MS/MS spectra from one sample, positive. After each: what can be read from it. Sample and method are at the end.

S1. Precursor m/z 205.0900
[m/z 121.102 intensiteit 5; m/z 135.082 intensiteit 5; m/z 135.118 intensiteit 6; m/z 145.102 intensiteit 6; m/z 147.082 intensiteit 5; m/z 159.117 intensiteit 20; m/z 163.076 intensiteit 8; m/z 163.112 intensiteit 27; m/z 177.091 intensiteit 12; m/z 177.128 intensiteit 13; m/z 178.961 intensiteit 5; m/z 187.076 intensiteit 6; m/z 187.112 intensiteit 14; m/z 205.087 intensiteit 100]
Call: Unknown. Observed at 266 s.

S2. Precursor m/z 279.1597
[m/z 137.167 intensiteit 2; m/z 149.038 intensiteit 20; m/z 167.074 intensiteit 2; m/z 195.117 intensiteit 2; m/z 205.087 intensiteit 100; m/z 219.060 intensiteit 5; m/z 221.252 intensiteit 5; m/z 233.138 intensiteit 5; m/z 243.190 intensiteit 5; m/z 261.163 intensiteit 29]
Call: Ion C16H23O4+, likely [M+H]+ of C16H22O4; structure open. Likely class: Benzene and substituted derivatives. A better scan would help confirm this. Observed at 317 s.
Peak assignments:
205.087 = C12H13O3+ (C4H10O lost)
Candidates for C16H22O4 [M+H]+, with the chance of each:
30% Dibutyl phthalate, CCCCOC(=O)c1ccccc1C(=O)OCCCC
5% Octyl hydrogen phthalate, CCCCCCCCOC(=O)c1ccccc1C(=O)O
4% Diisobutyl phthalate, CC(C)COC(=O)c1ccccc1C(=O)OCC(C)C
3% Butyl isobutyl phthalate, CCCCOC(=O)c1ccccc1C(=O)OCC(C)C
58% something else

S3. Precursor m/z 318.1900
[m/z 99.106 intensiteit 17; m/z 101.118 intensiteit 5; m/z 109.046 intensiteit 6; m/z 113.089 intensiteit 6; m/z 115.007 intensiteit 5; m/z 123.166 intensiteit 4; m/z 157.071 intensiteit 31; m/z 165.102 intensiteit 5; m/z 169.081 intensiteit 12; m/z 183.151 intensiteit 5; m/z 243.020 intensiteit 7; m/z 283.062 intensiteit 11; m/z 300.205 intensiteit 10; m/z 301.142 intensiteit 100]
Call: Ion formula C15H28NO6+; adduct and structure open. A better scan would help confirm this. Some main peaks are unassigned, so the spectrum may be mixed. Observed at 238 s.

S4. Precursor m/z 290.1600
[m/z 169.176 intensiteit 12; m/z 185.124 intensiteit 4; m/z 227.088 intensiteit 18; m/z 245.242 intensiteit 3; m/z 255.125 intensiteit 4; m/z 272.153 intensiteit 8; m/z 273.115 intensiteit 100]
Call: Ion formula C13H24NO6+; adduct and structure open. A better scan would help confirm this. Some main peaks are unassigned, so the spectrum may be mixed. Observed at 211 s.

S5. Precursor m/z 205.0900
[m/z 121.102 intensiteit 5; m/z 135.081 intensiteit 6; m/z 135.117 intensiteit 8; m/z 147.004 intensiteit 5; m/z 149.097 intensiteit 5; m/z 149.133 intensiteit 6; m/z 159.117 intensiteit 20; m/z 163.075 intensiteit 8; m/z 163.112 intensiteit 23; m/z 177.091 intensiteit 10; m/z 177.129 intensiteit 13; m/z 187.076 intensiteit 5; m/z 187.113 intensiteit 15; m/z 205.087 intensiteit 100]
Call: No annotation. Observed at 322 s.

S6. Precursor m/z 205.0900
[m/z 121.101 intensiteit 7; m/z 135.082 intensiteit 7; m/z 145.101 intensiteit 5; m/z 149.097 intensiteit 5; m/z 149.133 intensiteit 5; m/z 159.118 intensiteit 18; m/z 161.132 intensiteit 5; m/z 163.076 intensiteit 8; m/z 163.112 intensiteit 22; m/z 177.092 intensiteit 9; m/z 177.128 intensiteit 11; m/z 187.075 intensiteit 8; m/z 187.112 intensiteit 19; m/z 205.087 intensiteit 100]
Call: Unassigned. Observed at 241 s.

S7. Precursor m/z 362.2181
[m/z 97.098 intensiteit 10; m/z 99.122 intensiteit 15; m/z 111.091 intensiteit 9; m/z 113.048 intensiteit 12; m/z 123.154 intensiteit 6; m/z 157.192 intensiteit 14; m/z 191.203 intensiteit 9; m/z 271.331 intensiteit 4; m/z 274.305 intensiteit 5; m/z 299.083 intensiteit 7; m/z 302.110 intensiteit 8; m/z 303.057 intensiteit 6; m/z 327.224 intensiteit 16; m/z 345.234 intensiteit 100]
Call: Ion formula C17H32NO7+; adduct and structure open. A better scan would help confirm this. Some main peaks are unassigned, so the spectrum may be mixed. Observed at 240 s.

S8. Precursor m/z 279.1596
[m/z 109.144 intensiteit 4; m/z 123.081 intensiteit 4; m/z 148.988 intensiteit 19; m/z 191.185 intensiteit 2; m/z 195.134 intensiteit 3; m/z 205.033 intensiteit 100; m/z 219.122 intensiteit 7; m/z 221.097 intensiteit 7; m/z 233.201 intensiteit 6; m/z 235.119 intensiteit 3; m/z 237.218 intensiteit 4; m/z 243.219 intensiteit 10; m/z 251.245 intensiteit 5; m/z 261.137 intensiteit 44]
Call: Ion formula C16H23O4+; adduct and structure open. A better scan would help confirm this. Some main peaks are unassigned, so the spectrum may be mixed. Observed at 232 s.

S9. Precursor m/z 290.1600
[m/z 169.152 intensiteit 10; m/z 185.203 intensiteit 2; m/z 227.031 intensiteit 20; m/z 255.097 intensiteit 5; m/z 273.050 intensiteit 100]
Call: Ion formula C13H24NO6+; adduct and structure open. A better scan would help confirm this. Some main peaks are unassigned, so the spectrum may be mixed. Observed at 279 s.

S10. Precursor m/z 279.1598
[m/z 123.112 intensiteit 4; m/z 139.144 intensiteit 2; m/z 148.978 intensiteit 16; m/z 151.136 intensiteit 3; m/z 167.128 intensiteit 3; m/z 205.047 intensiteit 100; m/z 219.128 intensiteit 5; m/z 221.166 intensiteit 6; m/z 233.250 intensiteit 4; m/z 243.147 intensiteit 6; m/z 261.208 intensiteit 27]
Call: Ion formula C16H23O4+; adduct and structure open. A better scan would help confirm this. Some main peaks are unassigned, so the spectrum may be mixed. Observed at 293 s.

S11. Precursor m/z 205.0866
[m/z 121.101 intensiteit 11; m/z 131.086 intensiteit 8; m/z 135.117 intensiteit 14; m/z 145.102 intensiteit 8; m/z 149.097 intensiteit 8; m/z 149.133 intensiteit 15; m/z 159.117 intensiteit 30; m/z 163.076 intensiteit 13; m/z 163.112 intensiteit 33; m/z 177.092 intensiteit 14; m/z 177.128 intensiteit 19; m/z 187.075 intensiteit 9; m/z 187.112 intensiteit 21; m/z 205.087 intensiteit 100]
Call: Ion formula probably C12H13O3+. A better scan would help confirm this. Observed at 302 s.

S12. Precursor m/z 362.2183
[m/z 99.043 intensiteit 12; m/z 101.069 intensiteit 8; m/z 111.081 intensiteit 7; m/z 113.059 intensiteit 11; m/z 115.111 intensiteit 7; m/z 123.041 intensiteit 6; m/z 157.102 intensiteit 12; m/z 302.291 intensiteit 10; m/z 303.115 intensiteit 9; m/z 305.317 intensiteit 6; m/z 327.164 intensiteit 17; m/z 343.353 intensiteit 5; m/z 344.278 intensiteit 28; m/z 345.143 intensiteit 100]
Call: Ion formula C17H32NO7+; adduct and structure open. A better scan would help confirm this. Some main peaks are unassigned, so the spectrum may be mixed. Observed at 302 s.

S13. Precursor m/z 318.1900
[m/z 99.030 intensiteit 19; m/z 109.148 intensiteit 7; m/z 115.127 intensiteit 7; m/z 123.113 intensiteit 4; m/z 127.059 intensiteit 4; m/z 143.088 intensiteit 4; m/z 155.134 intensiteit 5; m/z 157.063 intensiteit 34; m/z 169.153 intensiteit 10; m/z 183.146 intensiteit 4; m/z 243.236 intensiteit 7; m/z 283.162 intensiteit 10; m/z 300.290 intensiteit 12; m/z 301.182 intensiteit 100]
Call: Ion formula C15H28NO6+; adduct and structure open. A better scan would help confirm this. Some main peaks are unassigned, so the spectrum may be mixed. Observed at 299 s.

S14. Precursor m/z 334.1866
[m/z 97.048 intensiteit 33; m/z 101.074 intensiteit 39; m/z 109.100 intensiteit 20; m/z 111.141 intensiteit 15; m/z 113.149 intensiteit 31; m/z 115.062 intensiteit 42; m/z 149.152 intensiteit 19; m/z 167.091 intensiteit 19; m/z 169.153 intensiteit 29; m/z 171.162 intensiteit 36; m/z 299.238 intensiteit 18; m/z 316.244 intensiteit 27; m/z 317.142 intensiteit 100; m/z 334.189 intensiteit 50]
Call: Ion formula C15H28NO7+; adduct and structure open. A better scan would help confirm this. Some main peaks are unassigned, so the spectrum may be mixed. Observed at 221 s.

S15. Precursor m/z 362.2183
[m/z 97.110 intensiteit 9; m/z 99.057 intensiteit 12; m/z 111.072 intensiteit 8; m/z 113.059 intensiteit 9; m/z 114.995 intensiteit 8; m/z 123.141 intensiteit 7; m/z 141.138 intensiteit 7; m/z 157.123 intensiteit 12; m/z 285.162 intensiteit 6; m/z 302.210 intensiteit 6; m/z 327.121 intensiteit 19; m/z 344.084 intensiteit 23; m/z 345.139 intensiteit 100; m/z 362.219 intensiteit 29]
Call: Low-mass fragments fit 141.138 C8H17N2+, 99.057 C4H7N2O+. Observed at 264 s.

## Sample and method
MS platform: LTQ Velos ETD
Method: lipidomics LC-MS/MS positive mode
Run type: blank
Data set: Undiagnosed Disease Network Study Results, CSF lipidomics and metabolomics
